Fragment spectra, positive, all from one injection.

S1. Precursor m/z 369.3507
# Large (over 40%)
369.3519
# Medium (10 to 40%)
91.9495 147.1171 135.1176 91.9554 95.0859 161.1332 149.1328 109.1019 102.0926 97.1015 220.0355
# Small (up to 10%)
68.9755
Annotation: Best ion formula, uncertain: C27H45+. This spectrum alone may not be enough to confirm it. Elutes at 33.2 min. Energy setting: 27.5.
Chance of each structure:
CCCCCCC(C)C1CCC2C3CC=C4CC(O)CCC4(C)C3CCC12C as [M+H-H2O]+ (0.03)
Cholesterol, CC(C)CCCC(C)C1CCC2C3CC=C4CC(O)CCC4(C)C3CCC12C as [M+H-H2O]+ (0.03)
5-beta-cholestan-3-beta,6-beta-diol, CC(C)CCCC(C)C1CCC2C3CC(O)C4CC(O)CCC4(C)C3CCC12C as [M+H-2H2O]+ (0.03)
5alpha-Hydroxycholesterol, CC(C)CCCC(C)C1CCC2C3CCC4(O)CC(O)CCC4(C)C3CCC12C as [M+H-2H2O]+ (0.03)
none of these (0.88)
Peak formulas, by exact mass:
369.3519 = C27H45+ (precursor)
161.1332 = C12H17+
149.1328 = C11H17+
147.1171 = C11H15+
135.1176 = C10H15+
109.1019 = C8H13+
97.1015 = C7H13+
95.0859 = C7H11+

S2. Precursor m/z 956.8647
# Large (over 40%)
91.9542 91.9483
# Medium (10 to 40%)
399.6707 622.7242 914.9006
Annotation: Best ion formula, uncertain: C61H114NO6+. Much of the strong signal is not assigned to this ion. Elutes at 21.8 min. Energy setting: 27.5.

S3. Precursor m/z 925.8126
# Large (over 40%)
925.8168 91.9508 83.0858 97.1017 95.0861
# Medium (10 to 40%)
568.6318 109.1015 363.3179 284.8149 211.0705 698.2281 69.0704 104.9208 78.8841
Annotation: Best ion formula, uncertain: C58H110NaO6+. Another ion of the same compound would help confirm this. Elutes at 21.8 min. Energy setting: 27.5.

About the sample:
Mass spectrometer: Thermo Q Exactive Orbitrap
Study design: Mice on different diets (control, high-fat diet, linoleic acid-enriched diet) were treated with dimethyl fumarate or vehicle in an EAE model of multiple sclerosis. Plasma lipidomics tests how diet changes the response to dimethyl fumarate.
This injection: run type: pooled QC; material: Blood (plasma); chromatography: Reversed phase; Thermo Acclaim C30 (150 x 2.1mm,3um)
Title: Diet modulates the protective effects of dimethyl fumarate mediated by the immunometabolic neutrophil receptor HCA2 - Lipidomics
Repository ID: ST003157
